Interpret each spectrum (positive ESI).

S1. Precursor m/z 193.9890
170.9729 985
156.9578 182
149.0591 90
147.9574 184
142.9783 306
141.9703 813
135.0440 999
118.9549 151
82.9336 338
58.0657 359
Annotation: Reads as inorganic or metal-containing ion. Retention 67 s.

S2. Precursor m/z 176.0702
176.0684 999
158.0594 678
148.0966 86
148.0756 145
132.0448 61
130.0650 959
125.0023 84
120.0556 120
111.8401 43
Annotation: Neutral losses: H2O to 158.0594, CO to 148.0756, CH2O2 to 130.0650. Formula candidates: C10H10NO2+ (score 0.91, explains 45%). If right, neutral C10H9NO2, [M+H]+. Assuming C10H10NO2+: assigned ions: 158.0594 C10H8NO+, 148.0756 C9H10NO+, 132.0448 C8H6NO+, 130.0650 C9H8N+. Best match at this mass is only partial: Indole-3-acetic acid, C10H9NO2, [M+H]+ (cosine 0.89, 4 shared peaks). Retention 89 s.

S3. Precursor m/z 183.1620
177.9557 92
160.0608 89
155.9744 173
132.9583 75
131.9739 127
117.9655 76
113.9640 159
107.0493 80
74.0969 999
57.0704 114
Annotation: No confident match or formula. Retention 93 s.

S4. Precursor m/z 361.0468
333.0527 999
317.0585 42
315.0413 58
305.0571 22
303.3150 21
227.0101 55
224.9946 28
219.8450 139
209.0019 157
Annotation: Neutral losses: CO to 333.0527. Formula candidates: C18H14ClO6+ (score 0.37, explains 56%). Retention 94 s.

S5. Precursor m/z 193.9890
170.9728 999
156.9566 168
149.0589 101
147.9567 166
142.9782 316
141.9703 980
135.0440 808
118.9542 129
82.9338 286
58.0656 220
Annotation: Reads as inorganic or metal-containing ion. Retention 117 s.

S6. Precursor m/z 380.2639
221.6693 164
74.0970 999 C4H12N+
70.2501 35
61.3161 36
57.0706 118 C4H9+
52.8381 39
Annotation: Best ion formula, uncertain: C18H38NO7+. Retention 123 s.

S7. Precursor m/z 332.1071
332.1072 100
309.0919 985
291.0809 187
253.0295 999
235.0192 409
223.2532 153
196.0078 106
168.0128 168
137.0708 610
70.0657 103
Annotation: By mass alone: 137.0708 C7H9N2O+. Retention 129 s.

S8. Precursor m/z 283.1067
283.1075 999 C16H15N2O3+ precursor
268.9757 213
265.0954 108
247.0859 160 C16H11N2O+
239.0816 294 C14H11N2O2+
238.1057 45
235.0856 135
213.0661 64 C12H9N2O2+
211.0866 451 C13H11N2O+
185.0712 279 C11H9N2O+
Annotation: C16H15N2O3+; most likely C16H14N2O3 as [M+H]+. No structure assigned. Retention 138 s.

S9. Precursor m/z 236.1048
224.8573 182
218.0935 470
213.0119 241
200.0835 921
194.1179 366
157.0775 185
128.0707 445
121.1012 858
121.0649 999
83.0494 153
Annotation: Neutral losses: H2O to 218.0935, 2 H2O to 200.0835. By mass alone: 128.0707 C6H10NO2+, 121.1012 C9H13+, 121.0649 C8H9O+, 83.0494 C5H7O+. Retention 142 s.

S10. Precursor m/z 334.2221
245.9994 32
220.0755 191
127.0866 31
74.0970 999 C4H12N+
57.0705 106 C4H9+
Annotation: Best ion formula, uncertain: C16H32NO6+. Retention 143 s.

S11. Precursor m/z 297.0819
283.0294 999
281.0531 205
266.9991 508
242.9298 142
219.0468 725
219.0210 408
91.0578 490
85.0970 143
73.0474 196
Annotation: Likely iron adduct ion: FeC10H25O4S+. Retention 146 s.

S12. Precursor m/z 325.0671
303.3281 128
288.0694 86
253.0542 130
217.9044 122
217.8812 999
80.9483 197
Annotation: Reads as inorganic or metal-containing ion. Retention 149 s.

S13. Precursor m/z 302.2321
284.1107 83
216.9995 35
183.1122 69
74.0969 999 C4H12N+
60.8938 37
57.0704 112 C4H9+
Annotation: Best ion formula, uncertain: C16H32NO4+. Retention 149 s.

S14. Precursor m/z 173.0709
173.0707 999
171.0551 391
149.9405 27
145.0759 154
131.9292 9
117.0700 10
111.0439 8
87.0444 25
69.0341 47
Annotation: Best ion formula, uncertain: C10H9N2O+. Retention 163 s.

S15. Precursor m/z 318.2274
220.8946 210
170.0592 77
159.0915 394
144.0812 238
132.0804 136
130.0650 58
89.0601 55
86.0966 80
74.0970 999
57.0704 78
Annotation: By mass alone: 159.0915 C10H11N2+, 89.0601 C4H9O2+, 86.0966 C5H12N+. Retention 164 s.

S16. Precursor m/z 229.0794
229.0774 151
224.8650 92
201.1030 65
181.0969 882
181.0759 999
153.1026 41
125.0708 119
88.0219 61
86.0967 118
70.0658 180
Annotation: Neutral losses: CH4S to 181.0759. Retention 166 s.

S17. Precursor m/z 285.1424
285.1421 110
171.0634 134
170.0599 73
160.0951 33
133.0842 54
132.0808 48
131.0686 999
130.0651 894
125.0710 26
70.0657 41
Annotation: [M+H]+ of C16H17N3O2: cyclo(L-Trp-L-Pro), O=C1NC(Cc2c[nH]c3ccccc23)C(=O)N2CCCC12, or an isomer much like it. The selected precursor is its M+1 isotope peak. Retention 166 s.

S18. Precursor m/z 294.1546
221.2689 116
220.8275 45
191.0911 87 C8H15O5+
177.0867 41
173.0804 157 C8H13O4+
155.0699 149 C8H11O3+
105.0550 319 C4H9O3+
87.0445 925 C4H7O2+
74.0968 86
69.0340 999 C4H5O+
Annotation: [M+NH4]+ of C12H20O7; best candidate, uncertain: 3R-[3R-(3R-Hydroxybutyryloxy)-butyryloxy)buteric acid, CC(O)CC(=O)OC(C)CC(=O)OC(C)CC(=O)O. Retention 167 s.
Candidates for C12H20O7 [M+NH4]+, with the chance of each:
3R-[3R-(3R-Hydroxybutyryloxy)-butyryloxy)buteric acid, CC(O)CC(=O)OC(C)CC(=O)OC(C)CC(=O)O: 0.70
2-[3-(4-hydroxybutanoyloxy)butanoyloxy]butanoic acid, CCC(OC(=O)CC(C)OC(=O)CCCO)C(=O)O: 0.04
not listed: 0.26

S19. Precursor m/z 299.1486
213.0732 352
195.0624 235
147.0651 130 C6H11O4+
135.0804 949 C9H11O+
129.0546 313 C6H9O3+
111.0443 248 C6H7O2+
107.0857 671 C8H11+
85.0289 273 C4H5O2+
83.0496 326 C5H7O+
69.0341 999 C4H5O+
Annotation: Best ion formula, uncertain: C15H23O6+. Retention 168 s.

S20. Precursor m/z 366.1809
303.3395 73
218.1492 106
218.1230 402
175.0864 999 C10H11N2O+
158.0601 618 C10H8NO+
157.0755 191 C10H9N2+
132.0444 267 C8H6NO+
130.0652 378 C9H8N+
94.0657 54 C6H8N+
74.0970 87 C4H12N+
Annotation: Best ion formula, uncertain: C21H24N3O3+. Retention 170 s.

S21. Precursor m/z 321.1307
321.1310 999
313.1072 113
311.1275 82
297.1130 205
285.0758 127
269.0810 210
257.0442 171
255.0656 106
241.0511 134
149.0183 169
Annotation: Best ion formula, uncertain: C15H22NaO6+. Another ion of the same compound would help confirm this. Retention 173 s.

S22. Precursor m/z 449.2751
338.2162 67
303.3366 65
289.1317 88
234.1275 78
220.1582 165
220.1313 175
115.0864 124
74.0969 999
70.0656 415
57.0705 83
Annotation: By mass alone: 115.0864 C5H11N2O+, 70.0656 C4H8N+. Retention 180 s.

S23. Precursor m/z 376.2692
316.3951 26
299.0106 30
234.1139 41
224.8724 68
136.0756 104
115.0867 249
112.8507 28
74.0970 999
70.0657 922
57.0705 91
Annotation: By mass alone: 136.0756 C8H10NO+, 115.0867 C5H11N2O+. Retention 180 s.

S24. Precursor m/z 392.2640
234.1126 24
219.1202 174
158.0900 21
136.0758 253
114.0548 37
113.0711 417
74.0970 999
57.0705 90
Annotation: By mass alone: 136.0758 C8H10NO+, 113.0711 C5H9N2O+. Retention 183 s.

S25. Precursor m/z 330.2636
307.1615 57
303.3330 55
289.1524 54
217.9013 243
217.8744 240
86.0964 48 C5H12N+
85.9352 46
74.0970 999 C4H12N+
59.9059 43
57.0706 103 C4H9+
Annotation: Best ion formula, uncertain: C18H36NO4+. A better scan would help confirm this. Retention 192 s.

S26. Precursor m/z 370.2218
268.3300 36
229.1524 41
220.1536 70 C10H22NO4+
220.1276 166
128.0804 42
109.0652 35
74.0969 999 C4H12N+
70.0655 52 C4H8N+
57.0704 105 C4H9+
Annotation: Best ion formula, uncertain: C19H32NO6+. A better scan would help confirm this. Retention 193 s.

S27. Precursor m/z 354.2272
172.0395 59 C10H6NO2+
78.9539 33
74.0969 999 C4H12N+
58.0624 30
57.0705 132 C4H9+
Annotation: Best ion formula, uncertain: C19H32NO5+. Retention 198 s.

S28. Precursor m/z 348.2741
303.3168 60
219.0518 146
219.0261 307
170.9612 50
137.9581 59
74.0970 999 C4H12N+
57.0705 78 C4H9+
Annotation: Best ion formula, uncertain: C18H38NO5+. Retention 200 s.

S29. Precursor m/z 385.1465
385.1461 999 C16H26NaO9+ precursor
299.1100 502 C12H20NaO7+
220.1466 346 C14H20O2+•
213.0734 551 C8H14NaO5+
195.0625 241 C8H12NaO4+
88.0749 55
Annotation: C16H26NaO9+; most likely C16H26O9 as [M+Na]+. No structure assigned. Retention 202 s.

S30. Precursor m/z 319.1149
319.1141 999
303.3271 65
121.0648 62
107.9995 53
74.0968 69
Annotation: Ion formula C15H20NaO6+; adduct and structure open. Another ion of the same compound would help confirm this. Retention 202 s.

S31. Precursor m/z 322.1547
322.1541 999 C19H20N3O2+ precursor
299.0606 140
279.1120 79 C17H15N2O2+
222.2437 196
191.1178 472 C11H15N2O+
174.0914 450 C11H12NO+
143.0387 60
74.0970 70 C4H12N+
70.9103 62
60.0480 51
Annotation: C19H20N3O2+; most likely C19H19N3O2 as [M+H]+. No structure assigned. Retention 210 s.

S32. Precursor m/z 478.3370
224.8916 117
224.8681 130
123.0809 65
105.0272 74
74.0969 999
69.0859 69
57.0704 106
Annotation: By mass alone: 123.0809 C8H11O+, 74.0969 C4H12N+. Formula candidates: C24H48NO8+ (score 0.29, explains 45%). Retention 211 s.

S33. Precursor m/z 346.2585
224.8799 146
80.9162 53
74.0970 999 C4H12N+
73.9987 51
63.0816 49
57.0704 124 C4H9+
Annotation: Best ion formula, uncertain: C18H36NO5+. Retention 212 s.

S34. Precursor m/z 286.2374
265.8065 55
240.2961 47
191.7842 49
82.9259 52
74.0970 999 C4H12N+
70.0657 80 C4H8N+
57.0705 115 C4H9+
Annotation: C16H32NO3+; most likely C16H31NO3 as [M+H]+. No structure assigned. Retention 215 s.

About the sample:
Species: Bacillus subtilis
Acquired on: Q Exactive HF
Preparation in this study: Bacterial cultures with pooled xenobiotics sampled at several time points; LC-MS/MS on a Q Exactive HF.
Sample: method: Q Exactive HF; time: time point 0
Project: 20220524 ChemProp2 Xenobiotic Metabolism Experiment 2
